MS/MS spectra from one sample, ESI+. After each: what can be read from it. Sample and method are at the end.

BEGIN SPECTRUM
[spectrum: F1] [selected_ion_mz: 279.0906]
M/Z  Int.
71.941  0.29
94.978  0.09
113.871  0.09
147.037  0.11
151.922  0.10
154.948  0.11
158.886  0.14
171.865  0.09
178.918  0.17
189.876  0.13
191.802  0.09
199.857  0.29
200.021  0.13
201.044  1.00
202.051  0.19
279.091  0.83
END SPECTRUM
Ion formula probably C18H16OP+. Some main peaks are unassigned, so the spectrum may be mixed. Retention 388 s. CE 10.

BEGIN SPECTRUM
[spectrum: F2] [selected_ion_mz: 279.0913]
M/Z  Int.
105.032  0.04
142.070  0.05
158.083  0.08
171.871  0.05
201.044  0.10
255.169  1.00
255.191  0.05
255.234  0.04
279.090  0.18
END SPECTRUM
Ion formula C18H16OP+; adduct and structure open. This scan alone may not settle the call. Some main peaks are unassigned, so the spectrum may be mixed. Retention 389 s. CE 10.

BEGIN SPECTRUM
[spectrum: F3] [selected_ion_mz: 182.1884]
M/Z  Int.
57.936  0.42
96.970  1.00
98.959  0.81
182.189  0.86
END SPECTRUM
Ion formula probably C12H24N+. This scan alone may not settle the call. Some main peaks are unassigned, so the spectrum may be mixed. Retention 389 s. CE 10.

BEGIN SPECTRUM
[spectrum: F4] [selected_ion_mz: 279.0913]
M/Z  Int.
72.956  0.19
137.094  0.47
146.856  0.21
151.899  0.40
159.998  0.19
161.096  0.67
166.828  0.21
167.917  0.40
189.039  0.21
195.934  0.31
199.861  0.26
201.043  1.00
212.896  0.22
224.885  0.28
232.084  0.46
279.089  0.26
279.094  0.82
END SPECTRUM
Ion formula probably C18H16OP+. Some main peaks are unassigned, so the spectrum may be mixed. Retention 390 s. CE 10.

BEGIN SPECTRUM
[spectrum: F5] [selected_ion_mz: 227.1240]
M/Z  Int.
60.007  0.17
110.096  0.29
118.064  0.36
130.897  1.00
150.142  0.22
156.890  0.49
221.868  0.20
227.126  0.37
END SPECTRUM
No annotation. Retention 390 s. CE 10.

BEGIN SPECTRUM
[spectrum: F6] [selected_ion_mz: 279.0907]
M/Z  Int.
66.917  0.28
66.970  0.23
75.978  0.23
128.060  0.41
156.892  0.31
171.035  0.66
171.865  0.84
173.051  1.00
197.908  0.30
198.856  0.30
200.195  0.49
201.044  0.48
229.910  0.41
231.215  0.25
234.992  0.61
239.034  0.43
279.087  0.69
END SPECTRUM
Tentatively Triphenylphosphine oxide, O=P(c1ccccc1)(c1ccccc1)c1ccccc1 (C18H15OP, [M+H]+). Some main peaks are unassigned, so the spectrum may be mixed. Retention 390 s. CE 10.

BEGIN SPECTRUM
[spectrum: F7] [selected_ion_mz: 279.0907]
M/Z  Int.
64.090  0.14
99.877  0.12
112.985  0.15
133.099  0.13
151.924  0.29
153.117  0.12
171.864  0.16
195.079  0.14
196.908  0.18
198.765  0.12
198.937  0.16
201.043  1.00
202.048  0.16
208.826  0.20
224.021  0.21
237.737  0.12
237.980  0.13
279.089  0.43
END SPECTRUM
Ion formula probably C18H16OP+. Some main peaks are unassigned, so the spectrum may be mixed. Retention 391 s. CE 10.

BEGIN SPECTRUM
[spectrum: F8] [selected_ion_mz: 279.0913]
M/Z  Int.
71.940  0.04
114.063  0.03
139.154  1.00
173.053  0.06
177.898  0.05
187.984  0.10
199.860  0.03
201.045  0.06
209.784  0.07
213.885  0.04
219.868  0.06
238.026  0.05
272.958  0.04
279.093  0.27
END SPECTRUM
Ion formula probably C18H16OP+. This scan alone may not settle the call. Some main peaks are unassigned, so the spectrum may be mixed. Retention 392 s. CE 10.

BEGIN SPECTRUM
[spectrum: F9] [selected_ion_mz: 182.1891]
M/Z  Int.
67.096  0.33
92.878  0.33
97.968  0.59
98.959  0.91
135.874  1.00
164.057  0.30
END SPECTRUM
Ion formula probably C12H24N+. Some main peaks are unassigned, so the spectrum may be mixed. Retention 392 s. CE 10.

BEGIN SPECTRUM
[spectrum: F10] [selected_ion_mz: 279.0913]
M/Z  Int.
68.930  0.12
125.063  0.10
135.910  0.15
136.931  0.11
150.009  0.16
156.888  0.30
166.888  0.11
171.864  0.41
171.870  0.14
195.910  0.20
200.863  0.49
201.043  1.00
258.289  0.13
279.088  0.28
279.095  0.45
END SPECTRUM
Ion formula probably C18H16OP+. Some main peaks are unassigned, so the spectrum may be mixed. Retention 392 s. CE 10.

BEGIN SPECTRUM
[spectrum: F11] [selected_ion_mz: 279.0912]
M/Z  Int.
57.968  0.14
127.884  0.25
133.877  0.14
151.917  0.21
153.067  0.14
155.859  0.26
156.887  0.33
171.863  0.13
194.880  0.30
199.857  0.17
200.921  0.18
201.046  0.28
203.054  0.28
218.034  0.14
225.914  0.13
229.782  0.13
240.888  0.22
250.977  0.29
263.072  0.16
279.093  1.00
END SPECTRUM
Ion formula C18H16OP+; adduct and structure open. This scan alone may not settle the call. Some main peaks are unassigned, so the spectrum may be mixed. Retention 394 s. CE 10.

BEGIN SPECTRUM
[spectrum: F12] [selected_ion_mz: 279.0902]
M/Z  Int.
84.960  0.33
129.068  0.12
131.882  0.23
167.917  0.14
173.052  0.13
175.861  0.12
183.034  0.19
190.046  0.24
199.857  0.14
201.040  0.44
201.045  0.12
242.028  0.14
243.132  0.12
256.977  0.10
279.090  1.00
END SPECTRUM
Ion formula C18H16OP+; adduct and structure open. This scan alone may not settle the call. Some main peaks are unassigned, so the spectrum may be mixed. Retention 396 s. CE 10.

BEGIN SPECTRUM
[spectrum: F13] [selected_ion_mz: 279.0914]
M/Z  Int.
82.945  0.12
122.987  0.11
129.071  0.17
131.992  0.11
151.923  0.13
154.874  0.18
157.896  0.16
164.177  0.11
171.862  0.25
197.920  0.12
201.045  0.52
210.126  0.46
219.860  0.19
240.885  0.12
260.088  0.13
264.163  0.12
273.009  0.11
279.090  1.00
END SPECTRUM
Tentatively Triphenylphosphine oxide, O=P(c1ccccc1)(c1ccccc1)c1ccccc1 or a related isomer (C18H15OP, [M+H]+). Some main peaks are unassigned, so the spectrum may be mixed. Retention 398 s. CE 10.

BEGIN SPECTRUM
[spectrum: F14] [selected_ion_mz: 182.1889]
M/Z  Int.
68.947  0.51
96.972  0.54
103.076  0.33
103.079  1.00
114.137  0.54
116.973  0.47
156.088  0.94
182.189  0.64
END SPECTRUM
Ion formula probably C12H24N+. This scan alone may not settle the call. Some main peaks are unassigned, so the spectrum may be mixed. Retention 398 s. CE 10.

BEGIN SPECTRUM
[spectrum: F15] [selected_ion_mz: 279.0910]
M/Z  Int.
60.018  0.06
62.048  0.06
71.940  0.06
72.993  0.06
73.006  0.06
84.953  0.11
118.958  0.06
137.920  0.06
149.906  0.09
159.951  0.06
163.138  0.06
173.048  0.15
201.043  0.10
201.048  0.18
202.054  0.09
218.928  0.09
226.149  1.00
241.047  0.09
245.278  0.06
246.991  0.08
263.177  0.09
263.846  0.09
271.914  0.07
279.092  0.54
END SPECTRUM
Ion formula C18H16OP+; adduct and structure open. This scan alone may not settle the call. Some main peaks are unassigned, so the spectrum may be mixed. Retention 398 s. CE 10.

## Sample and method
MS platform: Waters SYNAPT G2-S
